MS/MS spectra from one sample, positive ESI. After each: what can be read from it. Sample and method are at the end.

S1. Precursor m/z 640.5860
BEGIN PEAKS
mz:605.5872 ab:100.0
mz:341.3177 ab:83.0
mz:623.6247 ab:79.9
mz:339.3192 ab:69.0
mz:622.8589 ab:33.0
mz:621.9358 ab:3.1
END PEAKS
Ion formula C39H78NO5+; adduct and structure open. A better scan would help confirm this. Some main peaks are unassigned, so the spectrum may be mixed. RT = 24.1 min

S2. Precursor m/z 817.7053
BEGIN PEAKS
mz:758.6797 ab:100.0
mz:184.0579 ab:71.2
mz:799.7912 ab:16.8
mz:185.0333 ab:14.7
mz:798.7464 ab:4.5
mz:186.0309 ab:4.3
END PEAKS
Tentative composition C47H96N2O6P+. What was isolated is the M+2 isotope of that ion. RT = 24.3 min

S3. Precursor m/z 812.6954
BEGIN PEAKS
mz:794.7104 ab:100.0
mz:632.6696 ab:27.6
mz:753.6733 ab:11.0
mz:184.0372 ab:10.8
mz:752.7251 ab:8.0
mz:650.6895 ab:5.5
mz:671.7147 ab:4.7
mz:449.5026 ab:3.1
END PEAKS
Tentative composition C48H94NO8+. A better scan would help confirm this. Some main peaks are unassigned, so the spectrum may be mixed. RT = 24.3 min

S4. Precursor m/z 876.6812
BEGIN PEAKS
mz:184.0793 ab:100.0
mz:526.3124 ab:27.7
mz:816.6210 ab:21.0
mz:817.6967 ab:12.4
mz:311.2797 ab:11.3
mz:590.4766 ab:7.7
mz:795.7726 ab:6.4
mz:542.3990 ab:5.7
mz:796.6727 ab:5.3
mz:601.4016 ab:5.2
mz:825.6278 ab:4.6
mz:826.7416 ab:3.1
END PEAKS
Tentative composition C52H95NO7P+. A better scan would help confirm this. RT = 23.6 min

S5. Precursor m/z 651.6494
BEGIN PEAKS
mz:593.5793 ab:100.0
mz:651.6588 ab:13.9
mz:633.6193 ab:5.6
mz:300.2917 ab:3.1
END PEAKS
Reads as inorganic or metal-containing ion. RT = 23.8 min

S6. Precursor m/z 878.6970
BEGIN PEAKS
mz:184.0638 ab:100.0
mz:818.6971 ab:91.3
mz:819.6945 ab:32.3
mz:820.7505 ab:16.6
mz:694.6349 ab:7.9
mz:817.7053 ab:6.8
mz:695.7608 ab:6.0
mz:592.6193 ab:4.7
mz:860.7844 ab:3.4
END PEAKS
Tentative composition C52H97NO7P+. A better scan would help confirm this. RT = 23.9 min

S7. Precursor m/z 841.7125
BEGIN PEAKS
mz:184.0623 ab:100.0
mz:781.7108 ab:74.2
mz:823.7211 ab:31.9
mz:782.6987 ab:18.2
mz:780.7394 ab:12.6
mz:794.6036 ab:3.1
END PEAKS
Tentative composition C49H98N2O6P+. A better scan would help confirm this. RT = 24.2 min

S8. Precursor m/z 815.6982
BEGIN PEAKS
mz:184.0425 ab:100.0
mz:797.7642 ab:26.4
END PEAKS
Tentative composition C47H96N2O6P+. RT = 24.4 min

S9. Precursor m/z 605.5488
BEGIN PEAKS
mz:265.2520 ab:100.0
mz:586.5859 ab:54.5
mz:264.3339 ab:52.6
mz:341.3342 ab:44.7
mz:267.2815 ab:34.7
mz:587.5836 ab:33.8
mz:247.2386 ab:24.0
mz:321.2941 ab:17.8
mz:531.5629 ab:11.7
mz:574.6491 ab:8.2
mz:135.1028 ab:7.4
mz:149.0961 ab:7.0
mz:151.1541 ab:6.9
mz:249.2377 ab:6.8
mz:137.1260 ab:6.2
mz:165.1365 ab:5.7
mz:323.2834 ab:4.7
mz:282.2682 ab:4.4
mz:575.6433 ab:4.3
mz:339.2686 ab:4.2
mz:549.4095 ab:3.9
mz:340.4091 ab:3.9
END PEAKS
Tentative composition C39H73O4+. RT = 24.1 min

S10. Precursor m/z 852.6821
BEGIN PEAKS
mz:184.0600 ab:100.0 (C8H10NO4+)
mz:792.6187 ab:12.8
mz:793.6168 ab:5.4
END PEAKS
Tentative composition C50H95NO7P+. A better scan would help confirm this. RT = 23.8 min

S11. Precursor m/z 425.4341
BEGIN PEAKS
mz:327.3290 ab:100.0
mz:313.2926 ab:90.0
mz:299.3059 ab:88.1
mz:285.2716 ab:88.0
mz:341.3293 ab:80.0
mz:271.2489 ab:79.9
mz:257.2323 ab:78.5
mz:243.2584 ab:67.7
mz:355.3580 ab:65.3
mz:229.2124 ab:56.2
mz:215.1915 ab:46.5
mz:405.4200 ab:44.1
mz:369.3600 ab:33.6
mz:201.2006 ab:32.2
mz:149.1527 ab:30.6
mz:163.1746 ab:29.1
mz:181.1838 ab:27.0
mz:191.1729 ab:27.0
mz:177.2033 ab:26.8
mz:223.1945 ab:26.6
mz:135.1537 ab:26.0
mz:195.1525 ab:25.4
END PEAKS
Tentative composition C28H57O2+. Some main peaks are unassigned, so the spectrum may be mixed. RT = 24.1 min

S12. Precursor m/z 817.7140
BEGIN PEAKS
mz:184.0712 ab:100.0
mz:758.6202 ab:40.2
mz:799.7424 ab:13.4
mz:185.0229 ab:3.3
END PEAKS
Tentative composition C47H98N2O6P+. RT = 24.4 min

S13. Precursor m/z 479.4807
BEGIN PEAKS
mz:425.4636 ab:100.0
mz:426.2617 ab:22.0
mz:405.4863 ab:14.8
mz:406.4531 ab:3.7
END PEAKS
Tentative composition C32H63O2+. This ion alone may not settle the call. Some main peaks are unassigned, so the spectrum may be mixed. RT = 24.1 min

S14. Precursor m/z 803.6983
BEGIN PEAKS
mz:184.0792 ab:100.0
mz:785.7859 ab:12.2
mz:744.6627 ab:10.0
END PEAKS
Tentative composition C46H96N2O6P+. A better scan would help confirm this. RT = 24.0 min

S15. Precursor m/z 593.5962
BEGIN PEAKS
mz:310.3111 ab:100.0 (C20H40NO+)
mz:327.3372 ab:39.5 (C20H43N2O+)
mz:309.3274 ab:22.2 (C20H41N2+)
mz:311.3142 ab:21.6
mz:328.3406 ab:8.6
END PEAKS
[M+H]+ of C38H76N2O2; probably CCCCCCCCCCCCCCCCCC(=O)NCCNC(=O)CCCCCCCCCCCCCCCCC or a near isomer. Likely class: Fatty Acyls. RT = 23.7 min.
Candidates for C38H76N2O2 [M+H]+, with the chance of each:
CCCCCCCCCCCCCCCCCC(=O)NCCNC(=O)CCCCCCCCCCCCCCCCC: 0.75
other: 0.25

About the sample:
Source: Homo sapiens
Method: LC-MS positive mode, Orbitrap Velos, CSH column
Material: plasma
Extract: modified Folch chloroform/methanol
Project: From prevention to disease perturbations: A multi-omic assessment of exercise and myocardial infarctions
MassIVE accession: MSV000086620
